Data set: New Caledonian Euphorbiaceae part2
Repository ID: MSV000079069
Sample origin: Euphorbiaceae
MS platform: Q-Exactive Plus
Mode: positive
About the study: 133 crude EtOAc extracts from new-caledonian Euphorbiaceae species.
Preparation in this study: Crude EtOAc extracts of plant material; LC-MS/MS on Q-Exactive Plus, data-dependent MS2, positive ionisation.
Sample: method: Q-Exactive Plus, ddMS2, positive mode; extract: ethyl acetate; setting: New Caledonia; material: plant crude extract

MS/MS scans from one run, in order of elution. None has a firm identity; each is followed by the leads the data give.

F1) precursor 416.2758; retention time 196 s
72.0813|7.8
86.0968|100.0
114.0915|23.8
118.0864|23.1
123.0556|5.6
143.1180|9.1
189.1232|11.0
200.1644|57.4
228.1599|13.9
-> Small ions: 143.1180 C7H15N2O+, 123.0556 C6H7N2O+, 118.0864 C5H12NO2+, 114.0915 C6H12NO+, 86.0968 C5H12N+, 72.0813 C4H10N+. Possible markers: 86.0968 (leucine or isoleucine immonium).

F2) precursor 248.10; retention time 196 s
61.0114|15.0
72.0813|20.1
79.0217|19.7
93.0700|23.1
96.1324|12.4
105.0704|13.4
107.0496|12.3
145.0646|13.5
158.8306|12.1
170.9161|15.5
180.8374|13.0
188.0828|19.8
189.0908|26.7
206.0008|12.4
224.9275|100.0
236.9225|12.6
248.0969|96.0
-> Small ions: 107.0496 C7H7O+, 93.0700 C7H9+, 72.0813 C4H10N+.

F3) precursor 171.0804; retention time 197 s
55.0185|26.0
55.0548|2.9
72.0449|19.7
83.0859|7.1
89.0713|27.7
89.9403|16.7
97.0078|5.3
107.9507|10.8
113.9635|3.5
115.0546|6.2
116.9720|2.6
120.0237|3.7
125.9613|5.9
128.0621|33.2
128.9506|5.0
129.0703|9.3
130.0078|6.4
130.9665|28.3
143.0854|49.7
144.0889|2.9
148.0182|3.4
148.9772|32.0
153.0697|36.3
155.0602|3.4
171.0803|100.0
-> Small ions: 143.0854 C11H11+, 129.0703 C10H9+, 115.0546 C9H7+, 83.0859 C6H11+, 55.0548 C4H7+, 55.0185 C3H3O+.

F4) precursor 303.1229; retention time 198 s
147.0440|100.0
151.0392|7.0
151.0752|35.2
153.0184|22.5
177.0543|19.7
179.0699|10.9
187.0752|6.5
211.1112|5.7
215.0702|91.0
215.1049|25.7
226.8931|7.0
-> Unassigned.

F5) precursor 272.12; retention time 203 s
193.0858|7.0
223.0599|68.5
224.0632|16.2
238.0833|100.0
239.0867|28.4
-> Best ion formula, uncertain: C13H19O6+. What was isolated is the M+1 isotope of that ion. Confidence 0.56.

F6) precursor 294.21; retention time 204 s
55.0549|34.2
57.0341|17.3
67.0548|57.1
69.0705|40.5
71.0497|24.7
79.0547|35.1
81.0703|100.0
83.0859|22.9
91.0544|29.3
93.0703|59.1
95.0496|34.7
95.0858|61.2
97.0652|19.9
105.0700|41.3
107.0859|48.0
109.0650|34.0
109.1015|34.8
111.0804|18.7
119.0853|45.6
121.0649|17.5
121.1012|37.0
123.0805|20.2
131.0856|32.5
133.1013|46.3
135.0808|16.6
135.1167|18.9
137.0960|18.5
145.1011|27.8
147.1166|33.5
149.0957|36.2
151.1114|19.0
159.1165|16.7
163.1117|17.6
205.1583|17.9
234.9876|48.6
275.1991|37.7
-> Small ions: 93.0703 C7H9+, 91.0544 C7H7+, 83.0859 C6H11+, 81.0703 C6H9+, 79.0547 C6H7+, 71.0497 C4H7O+, 69.0705 C5H9+, 67.0548 C5H7+, 57.0341 C3H5O+, 55.0549 C4H7+. Possible markers: 91.0544 (benzyl or tropylium).

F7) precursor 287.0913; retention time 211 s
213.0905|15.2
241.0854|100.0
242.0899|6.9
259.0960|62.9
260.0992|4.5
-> No confident match or formula.

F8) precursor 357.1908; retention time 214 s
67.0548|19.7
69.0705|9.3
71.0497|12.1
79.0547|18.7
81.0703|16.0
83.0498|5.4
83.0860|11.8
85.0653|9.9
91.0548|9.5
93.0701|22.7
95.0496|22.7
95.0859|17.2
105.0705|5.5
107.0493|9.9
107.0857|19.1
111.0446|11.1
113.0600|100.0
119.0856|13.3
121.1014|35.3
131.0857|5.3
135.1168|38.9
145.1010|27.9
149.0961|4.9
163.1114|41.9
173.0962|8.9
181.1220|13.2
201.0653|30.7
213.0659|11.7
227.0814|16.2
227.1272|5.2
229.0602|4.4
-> Small ions: 145.1010 C11H13+, 135.1168 C10H15+, 131.0857 C10H11+, 121.1014 C9H13+, 119.0856 C9H11+, 113.0600 C6H9O2+, 111.0446 C6H7O2+, 107.0857 C8H11+, 107.0493 C7H7O+, 105.0705 C8H9+, 95.0859 C7H11+, 95.0496 C6H7O+, 93.0701 C7H9+, 91.0548 C7H7+, 85.0653 C5H9O+, 83.0860 C6H11+, 83.0498 C5H7O+, 81.0703 C6H9+, 79.0547 C6H7+, 71.0497 C4H7O+, 69.0705 C5H9+, 67.0548 C5H7+.

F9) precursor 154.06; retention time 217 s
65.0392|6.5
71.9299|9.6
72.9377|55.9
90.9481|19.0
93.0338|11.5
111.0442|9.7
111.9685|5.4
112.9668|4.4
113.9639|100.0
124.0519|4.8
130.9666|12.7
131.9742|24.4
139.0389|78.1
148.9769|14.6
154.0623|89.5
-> Small ions: 111.0442 C6H7O2+.

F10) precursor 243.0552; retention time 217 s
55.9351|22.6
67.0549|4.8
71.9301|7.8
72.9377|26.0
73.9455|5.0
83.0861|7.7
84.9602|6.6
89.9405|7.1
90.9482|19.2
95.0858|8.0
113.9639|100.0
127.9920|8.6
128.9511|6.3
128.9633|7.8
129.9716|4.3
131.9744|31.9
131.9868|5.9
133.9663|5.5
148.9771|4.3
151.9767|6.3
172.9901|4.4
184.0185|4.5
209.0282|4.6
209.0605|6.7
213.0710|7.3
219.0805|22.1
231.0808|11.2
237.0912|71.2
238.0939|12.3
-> Small ions: 95.0858 C7H11+, 83.0861 C6H11+.

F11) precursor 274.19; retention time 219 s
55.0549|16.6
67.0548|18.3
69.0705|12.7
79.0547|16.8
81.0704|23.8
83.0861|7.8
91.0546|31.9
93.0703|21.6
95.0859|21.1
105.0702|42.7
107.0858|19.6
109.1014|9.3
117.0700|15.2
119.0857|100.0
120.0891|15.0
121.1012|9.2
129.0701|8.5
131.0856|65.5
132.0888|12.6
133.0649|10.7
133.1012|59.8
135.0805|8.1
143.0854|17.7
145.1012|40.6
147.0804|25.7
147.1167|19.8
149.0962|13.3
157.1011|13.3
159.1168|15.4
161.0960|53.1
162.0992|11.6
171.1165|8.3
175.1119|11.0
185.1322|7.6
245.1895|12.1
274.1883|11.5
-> Small ions: 161.0960 C11H13O+, 159.1168 C12H15+, 157.1011 C12H13+, 149.0962 C10H13O+, 147.1167 C11H15+, 147.0804 C10H11O+, 145.1012 C11H13+, 143.0854 C11H11+, 135.0805 C9H11O+, 133.1012 C10H13+, 131.0856 C10H11+, 129.0701 C10H9+, 121.1012 C9H13+, 119.0857 C9H11+, 117.0700 C9H9+, 109.1014 C8H13+, 107.0858 C8H11+, 105.0702 C8H9+, 95.0859 C7H11+, 93.0703 C7H9+, 91.0546 C7H7+, 83.0861 C6H11+, 81.0704 C6H9+, 79.0547 C6H7+, 69.0705 C5H9+, 67.0548 C5H7+, 55.0549 C4H7+. Possible markers: 91.0546 (benzyl or tropylium).

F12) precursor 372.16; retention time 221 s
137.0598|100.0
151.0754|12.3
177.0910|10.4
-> Unknown.

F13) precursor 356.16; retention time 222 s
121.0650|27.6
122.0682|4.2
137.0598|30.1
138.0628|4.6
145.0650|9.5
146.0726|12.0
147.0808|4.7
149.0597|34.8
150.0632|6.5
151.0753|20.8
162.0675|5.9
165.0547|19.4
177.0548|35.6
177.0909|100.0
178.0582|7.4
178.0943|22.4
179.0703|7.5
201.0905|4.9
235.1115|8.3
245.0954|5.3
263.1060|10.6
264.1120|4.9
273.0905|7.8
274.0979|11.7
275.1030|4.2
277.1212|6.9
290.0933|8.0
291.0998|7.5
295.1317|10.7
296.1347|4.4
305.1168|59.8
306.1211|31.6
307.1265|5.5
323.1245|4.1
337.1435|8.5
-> Small ions: 121.0650 C8H9O+.

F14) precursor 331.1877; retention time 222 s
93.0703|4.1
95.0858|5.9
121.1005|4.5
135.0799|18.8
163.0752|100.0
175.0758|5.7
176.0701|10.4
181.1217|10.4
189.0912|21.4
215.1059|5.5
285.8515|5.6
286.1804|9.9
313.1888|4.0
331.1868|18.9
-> Small ions: 95.0858 C7H11+.

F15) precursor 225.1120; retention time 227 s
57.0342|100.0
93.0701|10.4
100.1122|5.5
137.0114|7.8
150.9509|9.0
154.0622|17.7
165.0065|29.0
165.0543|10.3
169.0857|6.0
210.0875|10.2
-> Small ions: 93.0701 C7H9+, 57.0342 C3H5O+.

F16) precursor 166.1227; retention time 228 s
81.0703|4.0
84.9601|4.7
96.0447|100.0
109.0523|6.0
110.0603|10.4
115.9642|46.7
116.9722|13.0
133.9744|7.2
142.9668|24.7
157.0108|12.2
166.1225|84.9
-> Small ions: 110.0603 C6H8NO+, 96.0447 C5H6NO+.
